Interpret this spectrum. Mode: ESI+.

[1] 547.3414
strong: m/z 126.022 [C2H8NO3S+]; 476.246; 494.256
medium: m/z 208.064 [C7H14NO4S+]; 253.195 [C19H25+]; 268.182 [C19H24O+•]; 351.230; 369.241 [C16H37N2O5S+]
weak: m/z 81.070 [C6H9+]; 95.086 [C7H11+]; 131.086 [C10H11+]; 143.086 [C11H11+]; 145.101 [C11H13+]; 157.101 [C12H13+]; 159.117 [C12H15+]; 333.220 [C16H33N2O3S+]; 458.235; 512.266
Result: Ion formula probably C27H51N2O7S+. This ion alone may not settle the call. RT 285 s.

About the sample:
Sample origin: Mus musculus
Mass spectrometer: Q Exactive
Run details: material: gallbladder; extract: 70% methanol; genotype: Baat knockout
Title: BAAT knockout mouse metabolome
Keywords: Mouse, bile acid, BAAT
Repository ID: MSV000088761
